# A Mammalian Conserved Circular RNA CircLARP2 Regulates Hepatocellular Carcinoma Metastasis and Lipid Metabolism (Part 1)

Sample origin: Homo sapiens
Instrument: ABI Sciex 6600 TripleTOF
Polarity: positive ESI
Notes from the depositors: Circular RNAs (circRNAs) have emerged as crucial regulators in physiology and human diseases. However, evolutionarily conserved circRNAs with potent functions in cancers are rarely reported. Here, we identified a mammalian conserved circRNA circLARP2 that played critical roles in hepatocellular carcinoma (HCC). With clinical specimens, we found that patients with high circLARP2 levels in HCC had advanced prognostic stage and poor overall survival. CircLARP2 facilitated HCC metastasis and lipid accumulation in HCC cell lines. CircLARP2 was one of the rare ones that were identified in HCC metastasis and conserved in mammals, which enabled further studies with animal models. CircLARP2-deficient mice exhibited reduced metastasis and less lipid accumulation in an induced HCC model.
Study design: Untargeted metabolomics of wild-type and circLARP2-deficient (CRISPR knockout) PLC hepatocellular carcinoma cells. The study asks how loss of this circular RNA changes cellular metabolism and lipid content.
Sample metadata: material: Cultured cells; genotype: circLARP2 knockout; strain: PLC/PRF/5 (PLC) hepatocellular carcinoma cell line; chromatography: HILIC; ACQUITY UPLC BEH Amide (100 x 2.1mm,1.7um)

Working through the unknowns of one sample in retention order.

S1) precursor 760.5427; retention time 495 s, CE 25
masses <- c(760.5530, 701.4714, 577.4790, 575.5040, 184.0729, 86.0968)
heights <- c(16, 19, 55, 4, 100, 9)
Fragments with one fitting formula: 86.0968 C5H12N+. No confident formula. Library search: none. The spectrum may be mixed.

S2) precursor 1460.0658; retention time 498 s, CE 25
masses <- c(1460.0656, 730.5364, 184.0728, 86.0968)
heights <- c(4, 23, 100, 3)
assignment <- c("C80H153N2O16P2+ precursor", NA, "C5H15NO4P+", NA)
Probably PC 32:2, C40H76NO8P, as [2M+H]+. This ion alone may not settle the call.

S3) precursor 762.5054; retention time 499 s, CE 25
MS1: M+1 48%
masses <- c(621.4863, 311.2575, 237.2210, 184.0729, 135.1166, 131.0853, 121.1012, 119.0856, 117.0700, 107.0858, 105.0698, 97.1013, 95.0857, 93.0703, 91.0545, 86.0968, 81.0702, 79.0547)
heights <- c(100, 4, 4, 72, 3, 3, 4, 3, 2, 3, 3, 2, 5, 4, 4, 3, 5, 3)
Composition C43H73NO8P+; not identified further.

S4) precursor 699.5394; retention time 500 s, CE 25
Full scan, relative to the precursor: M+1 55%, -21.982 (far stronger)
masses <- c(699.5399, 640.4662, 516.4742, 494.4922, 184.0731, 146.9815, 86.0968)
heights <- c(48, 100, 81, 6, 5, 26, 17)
assignment <- c("C37H77N2NaO6P+ precursor", "C34H68NNaO6P+ (loss of C3H9N)", "C32H63NNaO2+ (loss of C5H14NO4P)", "C32H64NO2+", NA, "C2H5NaO4P+", "C5H12N+")
Likely formula C37H77N2O6P ([M+Na]+, ion C37H77N2NaO6P+).

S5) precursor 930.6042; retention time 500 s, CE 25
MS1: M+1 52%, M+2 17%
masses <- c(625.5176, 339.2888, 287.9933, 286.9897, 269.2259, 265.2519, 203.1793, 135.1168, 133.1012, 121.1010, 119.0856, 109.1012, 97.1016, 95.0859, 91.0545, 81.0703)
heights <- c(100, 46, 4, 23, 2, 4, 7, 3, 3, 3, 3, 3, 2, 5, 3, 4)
assignment <- c(NA, "C21H39O3+", NA, NA, NA, NA, "C15H23+", NA, NA, NA, NA, NA, NA, "C7H11+", NA, NA)
Tentatively the lipid PI 40:5 (C49H85O13P, [M+NH4]+).

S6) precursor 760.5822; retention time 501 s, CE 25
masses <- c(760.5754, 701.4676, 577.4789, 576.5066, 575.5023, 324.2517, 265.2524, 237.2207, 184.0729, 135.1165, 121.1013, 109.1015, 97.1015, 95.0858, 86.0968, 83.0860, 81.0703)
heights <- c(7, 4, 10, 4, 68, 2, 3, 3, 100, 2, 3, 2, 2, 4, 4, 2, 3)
assignment <- c(NA, NA, NA, NA, "C37H67O4+ (loss of C5H16NO4P)", NA, NA, NA, "C5H15NO4P+", NA, NA, NA, NA, NA, "C5H12N+", NA, NA)
Likely formula C42H82NO8P ([M+H]+, ion C42H83NO8P+). The spectrum may be mixed.

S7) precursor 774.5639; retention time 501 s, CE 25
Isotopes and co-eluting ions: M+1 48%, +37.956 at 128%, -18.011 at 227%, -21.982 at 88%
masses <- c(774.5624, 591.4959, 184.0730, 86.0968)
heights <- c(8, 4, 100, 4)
assignment <- c("C42H81NO9P+ precursor", NA, "C5H15NO4P+", NA)
Probably PC 34:2;O, C42H80NO9P, as [M+H]+.

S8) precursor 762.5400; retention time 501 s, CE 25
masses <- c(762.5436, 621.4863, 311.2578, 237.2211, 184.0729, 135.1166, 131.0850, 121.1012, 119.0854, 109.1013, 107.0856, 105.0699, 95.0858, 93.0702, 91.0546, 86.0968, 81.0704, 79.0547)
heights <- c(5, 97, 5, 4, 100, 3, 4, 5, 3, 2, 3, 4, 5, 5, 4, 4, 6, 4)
Fragments with one fitting formula: 121.1012 C9H13+, 95.0858 C7H11+, 93.0702 C7H9+, 81.0704 C6H9+. No confident formula. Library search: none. The spectrum may be mixed.

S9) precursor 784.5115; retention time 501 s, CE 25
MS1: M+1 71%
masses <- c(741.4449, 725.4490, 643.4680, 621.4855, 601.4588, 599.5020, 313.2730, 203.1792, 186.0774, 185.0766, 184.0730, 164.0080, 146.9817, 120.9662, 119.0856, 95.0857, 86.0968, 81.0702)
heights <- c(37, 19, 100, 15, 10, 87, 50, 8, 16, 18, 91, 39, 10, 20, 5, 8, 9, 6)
Composition C42H75NO10P+; not identified further.

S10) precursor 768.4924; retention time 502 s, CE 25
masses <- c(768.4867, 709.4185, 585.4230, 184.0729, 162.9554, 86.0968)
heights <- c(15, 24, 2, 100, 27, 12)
assignment <- c("C40H76KNO8P+ precursor", NA, NA, NA, "C2H5KO4P+", "C5H12N+")
Likely formula C40H76NO8P ([M+K]+, ion C40H76KNO8P+). Likely class: Glycerophospholipids. This ion alone may not settle the call. The spectrum may be mixed.

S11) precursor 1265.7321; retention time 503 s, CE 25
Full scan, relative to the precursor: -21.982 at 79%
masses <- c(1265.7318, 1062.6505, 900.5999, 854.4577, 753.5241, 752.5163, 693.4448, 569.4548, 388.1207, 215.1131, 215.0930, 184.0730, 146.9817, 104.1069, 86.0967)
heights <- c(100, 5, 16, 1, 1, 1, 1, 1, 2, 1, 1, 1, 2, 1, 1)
assignment <- c("C60H110N2NaO24+ precursor", NA, "C46H87NNaO14+", NA, NA, "C38H74NO13+", NA, NA, NA, NA, NA, "C10H11NNaO+", NA, "C5H14NO+", "C5H12N+")
Tentative composition C60H110N2NaO24+. This ion alone may not settle the call.

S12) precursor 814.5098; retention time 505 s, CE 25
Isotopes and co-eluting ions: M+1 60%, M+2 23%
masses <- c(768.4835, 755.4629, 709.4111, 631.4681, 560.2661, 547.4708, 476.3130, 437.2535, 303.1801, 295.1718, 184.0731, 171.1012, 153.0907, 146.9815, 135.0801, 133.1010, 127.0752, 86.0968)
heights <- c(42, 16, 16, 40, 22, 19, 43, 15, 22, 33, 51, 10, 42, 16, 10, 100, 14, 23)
Fragments with one fitting formula: 171.1012 C9H15O3+, 135.0801 C9H11O+, 133.1010 C10H13+, 127.0752 C7H11O2+, 86.0968 C5H12N+. No confident formula. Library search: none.

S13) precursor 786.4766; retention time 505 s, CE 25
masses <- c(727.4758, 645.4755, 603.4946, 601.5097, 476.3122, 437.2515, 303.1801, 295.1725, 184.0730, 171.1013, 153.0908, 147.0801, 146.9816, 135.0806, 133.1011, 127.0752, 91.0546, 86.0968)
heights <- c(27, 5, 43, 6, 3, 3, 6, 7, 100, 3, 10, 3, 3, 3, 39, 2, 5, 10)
Fragments with one fitting formula: 133.1011 C10H13+, 86.0968 C5H12N+. No confident formula. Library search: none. The spectrum may be mixed.

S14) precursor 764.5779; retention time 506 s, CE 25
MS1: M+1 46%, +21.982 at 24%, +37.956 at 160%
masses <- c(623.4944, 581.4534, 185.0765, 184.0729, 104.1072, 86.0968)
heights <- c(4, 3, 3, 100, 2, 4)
assignment <- c(NA, NA, NA, "C5H15NO4P+", NA, NA)
Tentatively the lipid PC 33:0;O (C41H82NO9P, [M+H]+). This scan alone may not settle the call.

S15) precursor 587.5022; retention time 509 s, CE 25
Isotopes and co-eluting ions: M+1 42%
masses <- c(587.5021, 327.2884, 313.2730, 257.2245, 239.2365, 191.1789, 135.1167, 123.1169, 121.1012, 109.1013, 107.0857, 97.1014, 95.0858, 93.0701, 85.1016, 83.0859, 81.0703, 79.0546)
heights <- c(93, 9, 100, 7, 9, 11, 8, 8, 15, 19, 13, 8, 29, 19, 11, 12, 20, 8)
assignment <- c("C38H67O4+ precursor", NA, "C19H37O3+", NA, "C16H31O+", "C14H23+", "C10H15+", "C9H15+", "C9H13+", "C8H13+", "C8H11+", "C7H13+", "C7H11+", "C7H9+", "C6H13+", "C6H11+", "C6H9+", "C6H7+")
Tentative composition C38H67O4+.

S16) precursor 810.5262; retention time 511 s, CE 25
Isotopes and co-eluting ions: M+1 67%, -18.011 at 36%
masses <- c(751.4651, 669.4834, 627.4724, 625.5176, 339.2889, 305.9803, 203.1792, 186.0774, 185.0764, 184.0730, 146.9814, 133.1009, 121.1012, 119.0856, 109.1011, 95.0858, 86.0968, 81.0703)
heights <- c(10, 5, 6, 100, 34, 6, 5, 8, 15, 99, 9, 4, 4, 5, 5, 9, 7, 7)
assignment <- c(NA, NA, NA, NA, "C21H39O3+", NA, "C15H23+", NA, NA, "C5H15NO4P+", NA, NA, "C9H13+", "C9H11+", "C8H13+", "C7H11+", "C5H12N+", "C6H9+")
Composition C44H77NO10P+; not identified further. Likely class: Glycerophospholipids.

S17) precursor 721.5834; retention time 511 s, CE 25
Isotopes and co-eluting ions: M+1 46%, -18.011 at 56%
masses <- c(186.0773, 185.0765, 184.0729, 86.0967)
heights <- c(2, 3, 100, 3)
assignment <- c(NA, NA, "C5H15NO4P+", NA)
Likely formula C39H81N2O7P ([M+H]+, ion C39H82N2O7P+).

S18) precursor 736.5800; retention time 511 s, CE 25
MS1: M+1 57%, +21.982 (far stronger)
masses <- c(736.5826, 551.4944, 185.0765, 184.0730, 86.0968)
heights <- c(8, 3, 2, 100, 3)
assignment <- c("C40H83NO8P+ precursor", NA, NA, "C5H15NO4P+", NA)
Tentatively the lipid PC O-32:0;O (C40H82NO8P, [M+H]+).

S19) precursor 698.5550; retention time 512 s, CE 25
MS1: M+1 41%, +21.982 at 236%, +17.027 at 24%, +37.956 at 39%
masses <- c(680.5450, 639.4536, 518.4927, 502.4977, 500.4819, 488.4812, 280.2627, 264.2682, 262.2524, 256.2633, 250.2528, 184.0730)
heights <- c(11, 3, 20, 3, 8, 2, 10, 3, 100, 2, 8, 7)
assignment <- c("C40H74NO7+ (loss of H2O)", NA, "C34H64NO2+ (loss of C6H12O6)", NA, "C34H62NO+ (loss of C6H14O7)", NA, "C18H34NO+", NA, "C18H32N+", NA, "C17H32N+", NA)
Tentatively the lipid HexCer 34:2;O2 (C40H75NO8, [M+H]+).

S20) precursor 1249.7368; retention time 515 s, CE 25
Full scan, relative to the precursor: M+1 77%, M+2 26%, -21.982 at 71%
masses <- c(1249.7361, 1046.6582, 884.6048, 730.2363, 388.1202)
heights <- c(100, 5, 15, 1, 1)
assignment <- c("C60H110N2NaO23+ precursor", NA, "C46H87NNaO13+", NA, NA)
Tentatively CCCCCCCCCCCCCC=CC(O)C(COC1OC(CO)C(OC2OC(CO)C(OC3OC(CO)C(O)C(O)C3NC(C)=O)C(OC3OC(CO)C(O)C(O)C3O)C2O)C(O)C1O)NC(=O)CCCCCCCCCCCCCCC or a related isomer (C60H110N2O23, [M+Na]+). Likely class: Sphingolipids.

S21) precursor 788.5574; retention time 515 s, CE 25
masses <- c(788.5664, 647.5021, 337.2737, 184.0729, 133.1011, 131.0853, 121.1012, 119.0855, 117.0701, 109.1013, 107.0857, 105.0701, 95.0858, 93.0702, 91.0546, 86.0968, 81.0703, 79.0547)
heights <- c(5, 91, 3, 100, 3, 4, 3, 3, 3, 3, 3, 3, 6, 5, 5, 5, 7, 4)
assignment <- c("C46H79NO7P+ precursor", NA, NA, "C5H15NO4P+", NA, NA, NA, NA, NA, NA, NA, NA, "C7H11+", "C7H9+", "C7H7+", "C5H12N+", "C6H9+", NA)
Tentative composition C46H79NO7P+. The spectrum may be mixed.

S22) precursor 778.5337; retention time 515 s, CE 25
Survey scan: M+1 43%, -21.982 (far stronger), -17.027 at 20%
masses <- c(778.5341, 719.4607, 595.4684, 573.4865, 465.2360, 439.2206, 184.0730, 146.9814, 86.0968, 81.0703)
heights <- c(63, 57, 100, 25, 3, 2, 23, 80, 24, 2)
assignment <- c("C42H78NNaO8P+ precursor", "C39H69NaO8P+ (loss of C3H9N)", NA, NA, NA, NA, NA, "C2H5NaO4P+", "C5H12N+", NA)
Tentative composition C42H78NNaO8P+.

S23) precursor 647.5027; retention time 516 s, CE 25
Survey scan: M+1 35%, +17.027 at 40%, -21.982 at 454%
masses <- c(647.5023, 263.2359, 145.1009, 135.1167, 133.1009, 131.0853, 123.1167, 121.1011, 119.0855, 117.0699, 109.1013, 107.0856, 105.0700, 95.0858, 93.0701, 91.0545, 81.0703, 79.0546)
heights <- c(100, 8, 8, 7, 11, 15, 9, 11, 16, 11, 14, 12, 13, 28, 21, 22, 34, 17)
assignment <- c("C43H67O4+ precursor", NA, "C11H13+", "C10H15+", "C10H13+", "C10H11+", "C9H15+", "C9H13+", "C9H11+", "C9H9+", "C8H13+", "C8H11+", "C8H9+", "C7H11+", "C7H9+", "C7H7+", "C6H9+", "C6H7+")
Likely formula C43H68O5 ([M+H-H2O]+, ion C43H67O4+).

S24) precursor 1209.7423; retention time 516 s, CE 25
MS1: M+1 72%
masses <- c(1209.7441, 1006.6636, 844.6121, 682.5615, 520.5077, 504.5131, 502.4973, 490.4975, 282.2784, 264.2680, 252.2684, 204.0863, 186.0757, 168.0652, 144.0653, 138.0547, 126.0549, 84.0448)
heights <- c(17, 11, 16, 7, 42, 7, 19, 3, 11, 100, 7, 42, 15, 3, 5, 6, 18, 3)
assignment <- c("C60H109N2O22+ precursor", NA, NA, NA, NA, "C34H66NO+", "C34H64NO+", NA, "C18H36NO+", "C18H34N+", "C17H34N+", "C8H14NO5+", "C8H12NO4+", NA, "C6H10NO3+", "C7H8NO2+", "C6H8NO2+", NA)
Tentatively GA1 d18:1/16:0, CCCCCCCCCCCCCC=CC(O)C(COC1OC(CO)C(OC2OC(CO)C(OC3OC(CO)C(O)C(OC4OC(CO)C(O)C(O)C4O)C3NC(C)=O)C(O)C2O)C(O)C1O)NC(=O)CCCCCCCCCCCCCCC or a related isomer (C60H110N2O23, [M+H-H2O]+). Likely class: Sphingolipids.

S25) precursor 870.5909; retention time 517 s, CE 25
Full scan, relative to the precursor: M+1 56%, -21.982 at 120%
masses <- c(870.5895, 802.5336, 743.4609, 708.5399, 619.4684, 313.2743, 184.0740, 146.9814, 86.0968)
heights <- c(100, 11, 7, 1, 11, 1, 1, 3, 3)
Composition C45H85NNaO13+; not identified further. This ion alone may not settle the call.
